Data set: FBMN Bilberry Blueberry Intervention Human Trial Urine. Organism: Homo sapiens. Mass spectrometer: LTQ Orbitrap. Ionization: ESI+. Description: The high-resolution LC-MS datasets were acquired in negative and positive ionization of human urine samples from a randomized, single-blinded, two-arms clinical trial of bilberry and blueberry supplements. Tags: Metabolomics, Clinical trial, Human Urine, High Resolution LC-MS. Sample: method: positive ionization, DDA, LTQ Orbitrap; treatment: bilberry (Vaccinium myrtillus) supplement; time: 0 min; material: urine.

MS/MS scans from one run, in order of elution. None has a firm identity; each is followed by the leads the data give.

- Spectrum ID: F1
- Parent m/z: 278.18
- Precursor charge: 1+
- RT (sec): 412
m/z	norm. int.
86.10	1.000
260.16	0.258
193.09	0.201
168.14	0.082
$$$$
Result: Tentative composition C16H24NO3+. A better scan would help confirm this.

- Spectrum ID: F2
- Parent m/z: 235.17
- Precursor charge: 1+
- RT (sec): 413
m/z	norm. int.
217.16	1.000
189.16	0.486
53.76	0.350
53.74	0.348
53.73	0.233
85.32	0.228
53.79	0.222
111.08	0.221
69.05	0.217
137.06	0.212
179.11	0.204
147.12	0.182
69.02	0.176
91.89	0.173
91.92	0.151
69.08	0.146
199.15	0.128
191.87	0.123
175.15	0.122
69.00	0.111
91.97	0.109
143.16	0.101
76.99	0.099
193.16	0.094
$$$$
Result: Ion formula C15H23O2+; adduct and structure open. A better scan would help confirm this.

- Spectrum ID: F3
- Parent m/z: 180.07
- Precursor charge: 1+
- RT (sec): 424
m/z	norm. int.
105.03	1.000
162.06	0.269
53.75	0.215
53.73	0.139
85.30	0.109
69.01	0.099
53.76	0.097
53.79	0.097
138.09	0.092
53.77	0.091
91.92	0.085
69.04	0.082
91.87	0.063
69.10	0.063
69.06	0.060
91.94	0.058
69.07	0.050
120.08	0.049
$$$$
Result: [M+H]+ of C9H9NO3; best candidate, uncertain: Hippuric acid, O=C(O)CNC(=O)c1ccccc1. A better scan would help confirm this.
Candidates for C9H9NO3 [M+H]+, with the chance of each: Hippuric acid, O=C(O)CNC(=O)c1ccccc1, p=50% | something else, p=50%

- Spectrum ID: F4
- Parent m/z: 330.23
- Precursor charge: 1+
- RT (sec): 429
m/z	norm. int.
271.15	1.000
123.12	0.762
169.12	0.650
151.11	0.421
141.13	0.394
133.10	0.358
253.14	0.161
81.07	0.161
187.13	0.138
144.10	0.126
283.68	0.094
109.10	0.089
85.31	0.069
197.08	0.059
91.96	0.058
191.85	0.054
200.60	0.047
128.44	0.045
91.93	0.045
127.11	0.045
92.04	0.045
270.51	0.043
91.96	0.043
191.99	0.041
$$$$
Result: Tentative composition C17H32NO5+. A better scan would help confirm this.

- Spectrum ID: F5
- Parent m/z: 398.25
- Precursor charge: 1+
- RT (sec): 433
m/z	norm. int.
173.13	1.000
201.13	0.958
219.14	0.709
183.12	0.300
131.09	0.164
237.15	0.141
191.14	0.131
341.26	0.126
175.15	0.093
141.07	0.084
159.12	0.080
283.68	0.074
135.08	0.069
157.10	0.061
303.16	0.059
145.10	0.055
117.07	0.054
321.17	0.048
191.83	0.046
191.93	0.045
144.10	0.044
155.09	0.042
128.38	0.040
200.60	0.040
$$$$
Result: Tentative composition C21H36NO6+. A better scan would help confirm this.

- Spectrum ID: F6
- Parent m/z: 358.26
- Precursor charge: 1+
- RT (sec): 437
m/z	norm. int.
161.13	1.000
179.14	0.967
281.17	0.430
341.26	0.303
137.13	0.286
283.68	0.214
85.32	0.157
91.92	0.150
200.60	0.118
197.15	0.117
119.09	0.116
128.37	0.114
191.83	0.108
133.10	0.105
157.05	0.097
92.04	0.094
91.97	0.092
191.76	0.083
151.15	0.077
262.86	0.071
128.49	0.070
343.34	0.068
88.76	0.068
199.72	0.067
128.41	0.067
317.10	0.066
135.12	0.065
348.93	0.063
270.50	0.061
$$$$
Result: Tentative composition C19H36NO5+. A better scan would help confirm this.

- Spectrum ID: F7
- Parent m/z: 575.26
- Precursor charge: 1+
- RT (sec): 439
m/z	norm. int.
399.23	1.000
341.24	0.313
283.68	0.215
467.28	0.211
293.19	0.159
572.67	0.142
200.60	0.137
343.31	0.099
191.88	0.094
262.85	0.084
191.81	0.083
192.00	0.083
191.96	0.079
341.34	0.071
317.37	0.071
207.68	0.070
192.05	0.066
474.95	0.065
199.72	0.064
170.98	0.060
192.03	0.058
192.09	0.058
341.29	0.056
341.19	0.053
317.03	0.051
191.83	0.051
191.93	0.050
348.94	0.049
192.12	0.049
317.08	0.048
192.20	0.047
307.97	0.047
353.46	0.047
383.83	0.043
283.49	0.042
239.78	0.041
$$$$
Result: Tentative composition C29H44NaO8S+. Another ion of the same compound would help confirm this.

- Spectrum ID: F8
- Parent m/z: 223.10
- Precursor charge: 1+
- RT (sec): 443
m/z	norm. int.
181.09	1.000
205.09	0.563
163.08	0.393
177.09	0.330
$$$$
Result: Likely formula C12H14O4 ([M+H]+, ion C12H15O4+). A better scan would help confirm this.

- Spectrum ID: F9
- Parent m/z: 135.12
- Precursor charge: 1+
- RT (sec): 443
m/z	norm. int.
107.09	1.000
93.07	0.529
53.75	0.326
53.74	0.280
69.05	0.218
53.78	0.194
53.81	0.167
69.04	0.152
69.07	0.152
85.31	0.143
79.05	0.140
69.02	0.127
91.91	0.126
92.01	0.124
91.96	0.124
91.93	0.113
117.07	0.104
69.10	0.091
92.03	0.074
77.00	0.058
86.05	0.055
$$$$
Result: Ion formula C10H15+; adduct and structure open. A better scan would help confirm this.

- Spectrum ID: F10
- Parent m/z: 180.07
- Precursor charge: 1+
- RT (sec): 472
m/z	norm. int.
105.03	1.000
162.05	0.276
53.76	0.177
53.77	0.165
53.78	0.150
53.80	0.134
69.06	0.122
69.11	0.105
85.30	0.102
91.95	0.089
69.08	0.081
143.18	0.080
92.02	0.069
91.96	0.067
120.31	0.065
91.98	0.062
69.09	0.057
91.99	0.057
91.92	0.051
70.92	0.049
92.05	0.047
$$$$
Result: Ion formula C9H10NO3+; adduct and structure open. A better scan would help confirm this.

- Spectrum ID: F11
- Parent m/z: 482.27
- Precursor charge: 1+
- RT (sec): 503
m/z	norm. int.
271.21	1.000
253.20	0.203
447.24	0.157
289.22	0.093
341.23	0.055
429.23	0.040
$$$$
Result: Tentative composition C22H42NO10+. The selected precursor is its M+2 isotope peak.

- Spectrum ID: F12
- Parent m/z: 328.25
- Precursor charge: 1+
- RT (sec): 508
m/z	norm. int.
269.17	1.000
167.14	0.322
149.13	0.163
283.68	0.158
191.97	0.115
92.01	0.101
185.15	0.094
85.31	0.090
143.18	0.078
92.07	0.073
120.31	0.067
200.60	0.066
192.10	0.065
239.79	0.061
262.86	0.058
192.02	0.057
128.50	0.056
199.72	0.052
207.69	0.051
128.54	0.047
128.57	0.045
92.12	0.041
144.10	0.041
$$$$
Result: Tentative composition C18H34NO4+. A better scan would help confirm this.

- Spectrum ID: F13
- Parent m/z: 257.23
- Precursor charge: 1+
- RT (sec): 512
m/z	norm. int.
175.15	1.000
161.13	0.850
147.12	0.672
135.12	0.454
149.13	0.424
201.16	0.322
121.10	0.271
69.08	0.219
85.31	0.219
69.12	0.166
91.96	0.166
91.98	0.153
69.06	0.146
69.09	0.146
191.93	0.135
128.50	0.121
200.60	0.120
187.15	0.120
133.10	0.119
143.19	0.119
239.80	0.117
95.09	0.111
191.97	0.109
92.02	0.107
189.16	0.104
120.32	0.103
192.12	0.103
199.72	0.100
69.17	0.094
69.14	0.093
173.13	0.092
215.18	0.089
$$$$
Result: Tentative composition C19H29+. A better scan would help confirm this.

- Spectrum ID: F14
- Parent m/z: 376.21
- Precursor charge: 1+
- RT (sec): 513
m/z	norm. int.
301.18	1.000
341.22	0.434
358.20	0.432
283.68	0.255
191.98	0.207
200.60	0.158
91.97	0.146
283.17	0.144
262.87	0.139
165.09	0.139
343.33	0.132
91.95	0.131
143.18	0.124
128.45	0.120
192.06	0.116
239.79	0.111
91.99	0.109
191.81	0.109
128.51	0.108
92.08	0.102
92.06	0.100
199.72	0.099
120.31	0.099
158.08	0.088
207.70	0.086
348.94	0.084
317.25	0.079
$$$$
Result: Ion formula C21H30NO5+; adduct and structure open. A better scan would help confirm this.

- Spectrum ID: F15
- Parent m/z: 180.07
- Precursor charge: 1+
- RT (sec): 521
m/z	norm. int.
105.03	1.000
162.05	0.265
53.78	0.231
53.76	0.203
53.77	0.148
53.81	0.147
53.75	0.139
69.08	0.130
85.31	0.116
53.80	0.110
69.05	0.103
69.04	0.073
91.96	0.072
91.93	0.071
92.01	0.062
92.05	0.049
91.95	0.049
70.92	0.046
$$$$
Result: Ion formula C9H10NO3+; adduct and structure open. A better scan would help confirm this.

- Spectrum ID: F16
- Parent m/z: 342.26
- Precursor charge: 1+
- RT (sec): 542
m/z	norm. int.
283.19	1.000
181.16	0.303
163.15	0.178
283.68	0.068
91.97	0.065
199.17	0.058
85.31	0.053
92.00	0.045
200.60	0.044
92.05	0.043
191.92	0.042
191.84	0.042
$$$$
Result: Tentative composition C19H36NO4+. A better scan would help confirm this.

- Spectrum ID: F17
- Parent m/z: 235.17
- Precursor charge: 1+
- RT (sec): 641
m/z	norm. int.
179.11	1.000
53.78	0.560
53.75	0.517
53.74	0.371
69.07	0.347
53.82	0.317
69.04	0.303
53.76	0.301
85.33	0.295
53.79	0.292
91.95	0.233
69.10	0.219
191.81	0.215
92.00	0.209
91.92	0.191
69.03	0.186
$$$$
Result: Tentative composition C15H23O2+. A better scan would help confirm this.

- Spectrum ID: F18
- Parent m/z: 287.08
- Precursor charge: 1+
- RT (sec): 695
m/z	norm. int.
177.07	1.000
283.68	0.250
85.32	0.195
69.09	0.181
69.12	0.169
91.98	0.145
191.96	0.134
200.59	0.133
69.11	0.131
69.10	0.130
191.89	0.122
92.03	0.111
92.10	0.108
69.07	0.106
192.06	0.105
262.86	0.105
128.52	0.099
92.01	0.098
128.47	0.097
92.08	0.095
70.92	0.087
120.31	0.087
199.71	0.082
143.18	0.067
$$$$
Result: Tentative composition C9H21O6P2+. A better scan would help confirm this.
